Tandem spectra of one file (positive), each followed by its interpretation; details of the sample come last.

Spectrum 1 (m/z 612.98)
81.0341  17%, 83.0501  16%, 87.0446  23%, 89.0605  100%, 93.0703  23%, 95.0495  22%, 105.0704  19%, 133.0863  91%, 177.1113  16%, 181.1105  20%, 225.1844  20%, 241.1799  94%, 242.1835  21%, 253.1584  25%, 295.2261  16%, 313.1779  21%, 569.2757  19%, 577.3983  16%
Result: Low-mass fragments fit 105.0704 C8H9+, 95.0495 C6H7O+, 93.0703 C7H9+, 89.0605 C4H9O2+, 87.0446 C4H7O2+, 81.0341 C5H5O+. Commonly read as 89.0605 (polyethylene glycol unit), though other structures fit. Eluted at 5.5 min.

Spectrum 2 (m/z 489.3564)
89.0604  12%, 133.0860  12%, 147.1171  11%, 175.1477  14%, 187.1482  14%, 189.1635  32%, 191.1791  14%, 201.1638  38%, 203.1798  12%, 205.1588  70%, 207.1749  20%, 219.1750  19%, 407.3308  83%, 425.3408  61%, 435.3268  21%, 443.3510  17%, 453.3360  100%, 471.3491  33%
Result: Low-mass fragments fit 147.1171 C11H15+, 89.0604 C4H9O2+. Eluted at 5.6 min.

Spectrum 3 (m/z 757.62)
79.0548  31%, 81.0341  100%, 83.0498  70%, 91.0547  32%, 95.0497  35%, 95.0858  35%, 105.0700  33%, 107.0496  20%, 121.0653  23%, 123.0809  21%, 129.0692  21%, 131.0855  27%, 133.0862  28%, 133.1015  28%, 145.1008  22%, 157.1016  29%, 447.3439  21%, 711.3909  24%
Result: Low-mass fragments fit 157.1016 C12H13+, 145.1008 C11H13+, 131.0855 C10H11+, 129.0692 C10H9+, 123.0809 C8H11O+, 121.0653 C8H9O+, 107.0496 C7H7O+, 105.0700 C8H9+, 95.0858 C7H11+, 95.0497 C6H7O+, 91.0547 C7H7+, 83.0498 C5H7O+, 81.0341 C5H5O+, 79.0548 C6H7+. Commonly read as 91.0547 (benzyl or tropylium), though other structures fit. Eluted at 5.6 min.

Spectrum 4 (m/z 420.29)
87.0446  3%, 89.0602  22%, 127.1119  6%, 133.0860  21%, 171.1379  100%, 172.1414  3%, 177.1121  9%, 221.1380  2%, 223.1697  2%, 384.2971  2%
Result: Low-mass fragments fit 127.1119 C8H15O+, 89.0602 C4H9O2+. Commonly read as 89.0602 (polyethylene glycol unit), though other structures fit. Eluted at 5.7 min.

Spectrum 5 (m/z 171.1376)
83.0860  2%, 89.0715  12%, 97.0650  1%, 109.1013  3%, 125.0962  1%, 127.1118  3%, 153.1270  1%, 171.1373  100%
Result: Low-mass fragments fit 127.1118 C8H15O+, 109.1013 C8H13+, 83.0860 C6H11+. Eluted at 5.8 min.

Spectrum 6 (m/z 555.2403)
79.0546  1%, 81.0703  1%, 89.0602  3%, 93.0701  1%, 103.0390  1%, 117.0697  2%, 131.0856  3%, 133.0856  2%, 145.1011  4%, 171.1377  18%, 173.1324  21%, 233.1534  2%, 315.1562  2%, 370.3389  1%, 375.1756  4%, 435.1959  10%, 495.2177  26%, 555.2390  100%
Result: Low-mass fragments fit 173.1324 C13H17+, 145.1011 C11H13+, 131.0856 C10H11+, 117.0697 C9H9+, 89.0602 C4H9O2+. Eluted at 5.8 min.

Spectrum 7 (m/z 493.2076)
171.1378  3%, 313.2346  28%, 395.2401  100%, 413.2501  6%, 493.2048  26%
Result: No confident match or formula. Eluted at 5.8 min.

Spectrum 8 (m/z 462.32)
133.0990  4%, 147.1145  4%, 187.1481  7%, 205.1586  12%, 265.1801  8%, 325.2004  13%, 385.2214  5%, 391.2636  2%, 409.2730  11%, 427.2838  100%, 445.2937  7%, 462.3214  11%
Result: No annotation. Eluted at 5.8 min.

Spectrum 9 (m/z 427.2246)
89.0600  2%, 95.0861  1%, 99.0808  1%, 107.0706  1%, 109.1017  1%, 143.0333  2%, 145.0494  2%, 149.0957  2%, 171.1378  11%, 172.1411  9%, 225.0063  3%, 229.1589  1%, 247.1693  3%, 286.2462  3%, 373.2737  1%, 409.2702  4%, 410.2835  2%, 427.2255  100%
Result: Low-mass fragments fit 109.1017 C8H13+, 107.0706 C4H11O3+, 99.0808 C6H11O+, 95.0861 C7H11+, 89.0600 C4H9O2+. Commonly read as 89.0600 (polyethylene glycol unit), though other structures fit. Eluted at 5.8 min.

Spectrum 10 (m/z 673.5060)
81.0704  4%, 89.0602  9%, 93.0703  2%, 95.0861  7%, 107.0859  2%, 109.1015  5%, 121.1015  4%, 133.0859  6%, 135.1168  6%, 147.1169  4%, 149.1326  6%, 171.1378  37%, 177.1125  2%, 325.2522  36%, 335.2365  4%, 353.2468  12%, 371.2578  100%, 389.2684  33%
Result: Low-mass fragments fit 149.1326 C11H17+, 135.1168 C10H15+, 109.1015 C8H13+, 95.0861 C7H11+, 89.0602 C4H9O2+. Eluted at 5.9 min.

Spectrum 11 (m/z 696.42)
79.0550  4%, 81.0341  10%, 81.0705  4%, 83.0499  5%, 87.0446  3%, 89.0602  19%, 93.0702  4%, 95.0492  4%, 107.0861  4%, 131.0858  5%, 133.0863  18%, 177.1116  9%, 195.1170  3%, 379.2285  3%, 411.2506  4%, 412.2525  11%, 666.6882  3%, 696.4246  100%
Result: Low-mass fragments fit 131.0858 C10H11+, 107.0861 C8H11+, 95.0492 C6H7O+, 93.0702 C7H9+, 89.0602 C4H9O2+, 87.0446 C4H7O2+, 83.0499 C5H7O+, 81.0705 C6H9+, 81.0341 C5H5O+, 79.0550 C6H7+. Commonly read as 89.0602 (polyethylene glycol unit), though other structures fit. Eluted at 5.9 min.

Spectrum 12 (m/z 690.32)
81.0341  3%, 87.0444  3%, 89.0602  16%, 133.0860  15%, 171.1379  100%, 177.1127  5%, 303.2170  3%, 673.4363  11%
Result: Low-mass fragments fit 89.0602 C4H9O2+. Commonly read as 89.0602 (polyethylene glycol unit), though other structures fit. Eluted at 5.9 min.

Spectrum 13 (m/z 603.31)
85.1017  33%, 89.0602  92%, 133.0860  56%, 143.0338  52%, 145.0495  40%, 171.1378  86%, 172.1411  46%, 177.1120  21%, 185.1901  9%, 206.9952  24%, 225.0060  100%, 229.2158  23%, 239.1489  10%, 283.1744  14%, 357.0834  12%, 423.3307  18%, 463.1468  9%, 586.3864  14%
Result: Low-mass fragments fit 89.0602 C4H9O2+, 85.1017 C6H13+. Commonly read as 89.0602 (polyethylene glycol unit), though other structures fit. Eluted at 5.9 min.

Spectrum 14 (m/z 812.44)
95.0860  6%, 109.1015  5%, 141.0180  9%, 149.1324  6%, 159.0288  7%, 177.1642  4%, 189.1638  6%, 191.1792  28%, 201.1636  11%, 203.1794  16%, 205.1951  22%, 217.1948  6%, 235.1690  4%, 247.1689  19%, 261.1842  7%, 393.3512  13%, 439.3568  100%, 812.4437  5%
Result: Low-mass fragments fit 149.1324 C11H17+, 95.0860 C7H11+. Eluted at 6.0 min.

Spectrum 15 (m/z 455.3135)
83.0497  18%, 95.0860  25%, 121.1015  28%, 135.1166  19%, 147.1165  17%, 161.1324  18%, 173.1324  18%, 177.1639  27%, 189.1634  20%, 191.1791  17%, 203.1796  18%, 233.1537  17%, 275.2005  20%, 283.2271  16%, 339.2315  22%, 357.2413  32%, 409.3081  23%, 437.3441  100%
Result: Low-mass fragments fit 173.1324 C13H17+, 161.1324 C12H17+, 147.1165 C11H15+, 135.1166 C10H15+, 121.1015 C9H13+, 95.0860 C7H11+, 83.0497 C5H7O+. Eluted at 6.0 min.

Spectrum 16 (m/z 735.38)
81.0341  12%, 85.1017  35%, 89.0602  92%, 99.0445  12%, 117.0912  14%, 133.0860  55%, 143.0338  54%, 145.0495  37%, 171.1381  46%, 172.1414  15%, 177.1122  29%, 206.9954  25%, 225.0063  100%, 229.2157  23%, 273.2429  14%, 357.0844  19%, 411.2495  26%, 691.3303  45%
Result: Low-mass fragments fit 171.1381 C10H19O2+, 117.0912 C6H13O2+, 99.0445 C5H7O2+, 89.0602 C4H9O2+, 85.1017 C6H13+, 81.0341 C5H5O+. Commonly read as 89.0602 (polyethylene glycol unit), though other structures fit. Eluted at 6.0 min.

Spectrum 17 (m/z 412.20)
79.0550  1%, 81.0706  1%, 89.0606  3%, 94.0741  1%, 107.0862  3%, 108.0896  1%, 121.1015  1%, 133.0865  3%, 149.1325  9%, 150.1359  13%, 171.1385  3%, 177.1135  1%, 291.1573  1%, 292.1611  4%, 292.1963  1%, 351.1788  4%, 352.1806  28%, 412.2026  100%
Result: Low-mass fragments fit 171.1385 C10H19O2+, 149.1325 C11H17+, 107.0862 C8H11+. Eluted at 6.0 min.

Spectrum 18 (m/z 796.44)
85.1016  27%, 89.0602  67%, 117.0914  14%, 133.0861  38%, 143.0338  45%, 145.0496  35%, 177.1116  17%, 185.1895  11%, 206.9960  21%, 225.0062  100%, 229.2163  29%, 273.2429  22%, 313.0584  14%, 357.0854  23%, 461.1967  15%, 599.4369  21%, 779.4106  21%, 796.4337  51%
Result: Low-mass fragments fit 117.0914 C6H13O2+, 89.0602 C4H9O2+, 85.1016 C6H13+. Commonly read as 89.0602 (polyethylene glycol unit), though other structures fit. Eluted at 6.0 min.

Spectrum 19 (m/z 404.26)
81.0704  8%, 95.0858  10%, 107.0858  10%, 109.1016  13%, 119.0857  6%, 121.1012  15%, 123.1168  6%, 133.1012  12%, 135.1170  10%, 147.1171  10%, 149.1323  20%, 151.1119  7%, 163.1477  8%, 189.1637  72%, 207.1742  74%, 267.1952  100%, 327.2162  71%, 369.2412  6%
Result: Low-mass fragments fit 163.1477 C12H19+, 151.1119 C10H15O+, 149.1323 C11H17+, 147.1171 C11H15+, 135.1170 C10H15+, 123.1168 C9H15+, 121.1012 C9H13+, 119.0857 C9H11+, 109.1016 C8H13+, 107.0858 C8H11+, 95.0858 C7H11+, 81.0704 C6H9+. Eluted at 6.0 min.

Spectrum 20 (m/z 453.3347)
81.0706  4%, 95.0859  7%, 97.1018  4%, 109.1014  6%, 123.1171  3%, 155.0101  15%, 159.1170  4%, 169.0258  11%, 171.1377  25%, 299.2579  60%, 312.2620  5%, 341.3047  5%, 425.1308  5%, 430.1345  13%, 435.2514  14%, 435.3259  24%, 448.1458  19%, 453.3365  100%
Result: Low-mass fragments fit 159.1170 C12H15+, 123.1171 C9H15+, 109.1014 C8H13+, 97.1018 C7H13+, 95.0859 C7H11+, 81.0706 C6H9+. Eluted at 6.1 min.

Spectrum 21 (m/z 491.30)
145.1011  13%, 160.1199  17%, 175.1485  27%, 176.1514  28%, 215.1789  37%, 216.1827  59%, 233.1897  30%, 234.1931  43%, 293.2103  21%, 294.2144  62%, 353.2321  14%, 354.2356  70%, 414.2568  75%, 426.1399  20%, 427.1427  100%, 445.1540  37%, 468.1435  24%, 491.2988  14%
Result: Low-mass fragments fit 145.1011 C11H13+. Eluted at 6.1 min.

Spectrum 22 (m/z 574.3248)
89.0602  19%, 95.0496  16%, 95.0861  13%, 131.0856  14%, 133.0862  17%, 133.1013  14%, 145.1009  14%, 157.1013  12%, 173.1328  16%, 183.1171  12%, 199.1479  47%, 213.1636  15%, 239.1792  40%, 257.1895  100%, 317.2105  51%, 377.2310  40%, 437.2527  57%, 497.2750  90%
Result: Low-mass fragments fit 173.1328 C13H17+, 157.1013 C12H13+, 145.1009 C11H13+, 131.0856 C10H11+, 95.0861 C7H11+, 95.0496 C6H7O+, 89.0602 C4H9O2+. Commonly read as 89.0602 (polyethylene glycol unit), though other structures fit. Eluted at 6.1 min.

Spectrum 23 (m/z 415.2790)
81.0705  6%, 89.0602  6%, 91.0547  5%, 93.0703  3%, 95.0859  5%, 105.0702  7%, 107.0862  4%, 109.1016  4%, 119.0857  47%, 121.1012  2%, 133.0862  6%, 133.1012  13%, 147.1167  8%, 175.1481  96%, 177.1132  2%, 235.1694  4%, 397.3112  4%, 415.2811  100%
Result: Low-mass fragments fit 147.1167 C11H15+, 119.0857 C9H11+, 105.0702 C8H9+, 95.0859 C7H11+, 91.0547 C7H7+, 89.0602 C4H9O2+, 81.0705 C6H9+. Eluted at 6.1 min.

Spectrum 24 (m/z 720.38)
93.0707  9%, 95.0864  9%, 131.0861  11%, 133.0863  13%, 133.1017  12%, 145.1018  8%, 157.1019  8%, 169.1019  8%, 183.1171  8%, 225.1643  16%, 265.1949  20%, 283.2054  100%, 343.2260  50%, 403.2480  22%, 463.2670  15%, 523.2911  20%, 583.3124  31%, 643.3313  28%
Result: Low-mass fragments fit 169.1019 C13H13+, 157.1019 C12H13+, 145.1018 C11H13+, 131.0861 C10H11+, 95.0864 C7H11+, 93.0707 C7H9+. Eluted at 6.1 min.

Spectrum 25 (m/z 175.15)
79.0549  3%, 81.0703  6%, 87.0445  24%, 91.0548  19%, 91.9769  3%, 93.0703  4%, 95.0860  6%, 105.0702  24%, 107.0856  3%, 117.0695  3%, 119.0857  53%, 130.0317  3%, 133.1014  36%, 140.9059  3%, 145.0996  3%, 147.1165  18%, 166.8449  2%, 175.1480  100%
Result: Low-mass fragments fit 119.0857 C9H11+, 107.0856 C8H11+, 105.0702 C8H9+, 95.0860 C7H11+, 93.0703 C7H9+, 91.0548 C7H7+, 81.0703 C6H9+, 79.0549 C6H7+. Commonly read as 91.0548 (benzyl or tropylium), though other structures fit. Eluted at 6.2 min.

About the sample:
Sample origin: Homo sapiens
Instrument: Q Exactive
Method: Q Exactive
Material: feces
Study: AMG SeedGrant
